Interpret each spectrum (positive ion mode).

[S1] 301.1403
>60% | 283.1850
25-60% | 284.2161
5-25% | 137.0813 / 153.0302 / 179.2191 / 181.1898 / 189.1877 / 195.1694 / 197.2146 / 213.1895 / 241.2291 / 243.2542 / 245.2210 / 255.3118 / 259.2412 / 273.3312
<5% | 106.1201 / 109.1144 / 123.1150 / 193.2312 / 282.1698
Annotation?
Tentative composition C16H22NaO4+. Some main peaks are unassigned, so the spectrum may be mixed. Elutes at 6.3 min.

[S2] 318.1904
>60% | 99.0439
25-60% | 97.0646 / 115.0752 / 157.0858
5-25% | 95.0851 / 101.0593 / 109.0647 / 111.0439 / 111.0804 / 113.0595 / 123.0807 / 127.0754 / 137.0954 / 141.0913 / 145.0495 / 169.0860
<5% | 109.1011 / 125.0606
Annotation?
Likely formula C15H24O6 ([M+NH4]+, ion C15H28NO6+). (p = 0.87). Elutes at 6.4 min.
Candidates for C15H24O6 [M+NH4]+, with the chance of each: CC=COC1C(C2COC(C)(C)O2)OC2OC(C)(C)OC21 (0.11); something else (0.89)
Annotated peaks: 95.0851 C7H11+; 97.0646 C6H9O+; 99.0439 C5H7O2+; 101.0593 C5H9O2+; 109.0647 C7H9O+; 109.1011 C8H13+; 111.0439 C6H7O2+; 111.0804 C7H11O+; 113.0595 C6H9O2+; 115.0752 C6H11O2+; 123.0807 C8H11O+ (C7H17NO5 lost); 127.0754 C7H11O2+ (C8H17NO4 lost); 137.0954 C9H13O+ (C6H15NO5 lost); 141.0913 C8H13O2+ (C7H15NO4 lost); 145.0495 C6H9O4+ (C9H19NO2 lost); 157.0858 C8H13O3+ (C7H15NO3 lost); 169.0860 C9H13O3+ (C6H15NO3 lost)

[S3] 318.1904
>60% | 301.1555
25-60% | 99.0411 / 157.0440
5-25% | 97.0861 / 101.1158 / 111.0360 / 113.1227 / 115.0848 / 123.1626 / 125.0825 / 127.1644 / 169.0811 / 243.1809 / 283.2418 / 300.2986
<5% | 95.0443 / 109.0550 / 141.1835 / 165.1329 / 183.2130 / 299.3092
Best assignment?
Composition C15H28NO6+; not identified further. A better scan would help confirm this. Some main peaks are unassigned, so the spectrum may be mixed. Elutes at 6.4 min.

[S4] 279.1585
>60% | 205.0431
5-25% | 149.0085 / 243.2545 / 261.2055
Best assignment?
Tentative composition C16H23O4+. A better scan would help confirm this. Some main peaks are unassigned, so the spectrum may be mixed. Elutes at 6.4 min.

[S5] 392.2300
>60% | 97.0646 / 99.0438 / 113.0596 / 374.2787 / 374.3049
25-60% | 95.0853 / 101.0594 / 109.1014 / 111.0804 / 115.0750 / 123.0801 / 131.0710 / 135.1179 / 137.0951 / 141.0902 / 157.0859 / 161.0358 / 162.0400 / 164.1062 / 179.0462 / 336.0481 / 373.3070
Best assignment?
Low-mass fragments fit 157.0859 C8H13O3+, 123.0801 C8H11O+, 115.0750 C6H11O2+, 113.0596 C6H9O2+, 111.0804 C7H11O+, 109.1014 C8H13+, 101.0594 C5H9O2+, 99.0438 C5H7O2+, 97.0646 C6H9O+, 95.0853 C7H11+. Elutes at 6.4 min.

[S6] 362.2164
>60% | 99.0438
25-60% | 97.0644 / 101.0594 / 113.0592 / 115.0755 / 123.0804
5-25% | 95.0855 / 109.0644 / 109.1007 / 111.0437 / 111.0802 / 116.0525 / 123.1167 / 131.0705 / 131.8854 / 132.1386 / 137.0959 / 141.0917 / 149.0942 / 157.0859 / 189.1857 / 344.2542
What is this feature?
Likely formula C17H28O7 ([M+NH4]+, ion C17H32NO7+). (p = 0.77). Elutes at 6.5 min.
Annotated peaks: 95.0855 C7H11+; 97.0644 C6H9O+; 99.0438 C5H7O2+; 101.0594 C5H9O2+; 109.0644 C7H9O+; 109.1007 C8H13+; 111.0437 C6H7O2+; 111.0802 C7H11O+; 113.0592 C6H9O2+; 115.0755 C6H11O2+; 123.0804 C8H11O+; 123.1167 C9H15+; 131.0705 C6H11O3+; 137.0959 C9H13O+; 141.0917 C8H13O2+; 157.0859 C8H13O3+

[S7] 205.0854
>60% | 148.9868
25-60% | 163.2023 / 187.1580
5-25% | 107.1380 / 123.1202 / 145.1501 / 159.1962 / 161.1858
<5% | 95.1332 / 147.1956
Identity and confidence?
Composition C12H13O3+; not identified further. A better scan would help confirm this. Some main peaks are unassigned, so the spectrum may be mixed. Elutes at 6.5 min.

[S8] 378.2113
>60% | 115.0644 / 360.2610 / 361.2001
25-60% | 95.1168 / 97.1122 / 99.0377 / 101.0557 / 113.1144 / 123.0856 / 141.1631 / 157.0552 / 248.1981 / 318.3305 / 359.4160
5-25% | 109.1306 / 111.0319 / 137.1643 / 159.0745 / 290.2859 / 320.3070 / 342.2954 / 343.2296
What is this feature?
Tentative composition C17H32NO8+. A better scan would help confirm this. Some main peaks are unassigned, so the spectrum may be mixed. Elutes at 6.5 min.

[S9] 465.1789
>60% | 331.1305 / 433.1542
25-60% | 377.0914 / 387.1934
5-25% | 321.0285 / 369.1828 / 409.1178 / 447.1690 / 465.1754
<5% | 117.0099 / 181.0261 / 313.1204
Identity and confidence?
Precursor loses CH4O to 433.1542, C4H8 to 409.1178. Candidate ion formulas, none certain: C20H35O8P2+ (score 0.62, explains 100%). The first would be C20H34O8P2 as [M+H]+. If C20H35O8P2+: fragment formulas: 447.1690 C20H33O7P2+, 433.1542 C19H31O7P2+, 409.1178 C16H27O8P2+, 377.0914 C15H23O7P2+, 369.1828 C19H30O5P+, 321.0285 C11H15O7P2+, 313.1204 C15H22O5P+, 181.0261 C5H10O5P+. Elutes at 6.6 min.

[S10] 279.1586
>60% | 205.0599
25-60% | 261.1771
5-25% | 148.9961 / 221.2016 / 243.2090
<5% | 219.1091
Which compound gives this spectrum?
Composition C16H23O4+; not identified further. A better scan would help confirm this. Some main peaks are unassigned, so the spectrum may be mixed. Elutes at 6.6 min.

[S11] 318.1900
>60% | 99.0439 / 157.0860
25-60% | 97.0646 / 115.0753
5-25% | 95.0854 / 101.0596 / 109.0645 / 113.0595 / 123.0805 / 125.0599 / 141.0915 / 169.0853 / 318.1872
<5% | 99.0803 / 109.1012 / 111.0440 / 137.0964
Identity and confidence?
Likely formula C15H24O6 ([M+NH4]+, ion C15H28NO6+). (p = 0.87). Elutes at 6.6 min.
Candidates for C15H24O6 [M+NH4]+, with the chance of each: CC=COC1C(C2COC(C)(C)O2)OC2OC(C)(C)OC21 (0.11); something else (0.89)
Annotated peaks: 95.0854 C7H11+; 97.0646 C6H9O+; 99.0439 C5H7O2+; 99.0803 C6H11O+; 101.0596 C5H9O2+; 109.0645 C7H9O+; 109.1012 C8H13+; 111.0440 C6H7O2+; 113.0595 C6H9O2+; 115.0753 C6H11O2+; 123.0805 C8H11O+ (C7H17NO5 lost); 125.0599 C7H9O2+ (C8H19NO4 lost); 137.0964 C9H13O+ (C6H15NO5 lost); 141.0915 C8H13O2+ (C7H15NO4 lost); 157.0860 C8H13O3+ (C7H15NO3 lost); 169.0853 C9H13O3+ (C6H15NO3 lost); 318.1872 precursor

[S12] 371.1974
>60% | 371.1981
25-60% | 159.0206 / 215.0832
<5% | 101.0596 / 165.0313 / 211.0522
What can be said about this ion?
Likely metal adduct ion. (p = 0.51). Elutes at 6.6 min.

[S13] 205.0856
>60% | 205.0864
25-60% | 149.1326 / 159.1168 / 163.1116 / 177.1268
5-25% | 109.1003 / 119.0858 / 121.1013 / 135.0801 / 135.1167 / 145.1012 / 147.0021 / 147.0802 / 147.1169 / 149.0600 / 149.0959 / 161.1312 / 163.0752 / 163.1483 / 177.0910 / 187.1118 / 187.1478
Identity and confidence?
Tentative composition C12H13O3+. A better scan would help confirm this. Elutes at 6.7 min.

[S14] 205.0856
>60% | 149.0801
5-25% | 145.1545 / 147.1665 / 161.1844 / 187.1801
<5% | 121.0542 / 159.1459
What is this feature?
Tentative composition C12H13O3+. A better scan would help confirm this. Some main peaks are unassigned, so the spectrum may be mixed. Elutes at 6.7 min.

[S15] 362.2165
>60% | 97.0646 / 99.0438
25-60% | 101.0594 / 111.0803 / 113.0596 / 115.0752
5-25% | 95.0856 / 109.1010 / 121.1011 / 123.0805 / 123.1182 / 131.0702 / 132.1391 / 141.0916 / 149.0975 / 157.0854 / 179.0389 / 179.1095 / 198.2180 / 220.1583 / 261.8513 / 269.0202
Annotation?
Likely formula C17H28O7 ([M+NH4]+, ion C17H32NO7+). (p = 0.78). Elutes at 6.7 min.
Annotated peaks: 95.0856 C7H11+; 97.0646 C6H9O+; 99.0438 C5H7O2+; 101.0594 C5H9O2+; 109.1010 C8H13+; 111.0803 C7H11O+; 113.0596 C6H9O2+; 115.0752 C6H11O2+; 121.1011 C9H13+; 123.0805 C8H11O+; 131.0702 C6H11O3+; 141.0916 C8H13O2+; 157.0854 C8H13O3+

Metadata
Species: Homo sapiens
MS platform: LTQ Orbitrap Velos
Time: 8 h
Extract: chloroform/methanol lipid phase (MPLEx)
Material: hepatocarcinoma cell line cells
Treatment: mock infection (no virus)
Method: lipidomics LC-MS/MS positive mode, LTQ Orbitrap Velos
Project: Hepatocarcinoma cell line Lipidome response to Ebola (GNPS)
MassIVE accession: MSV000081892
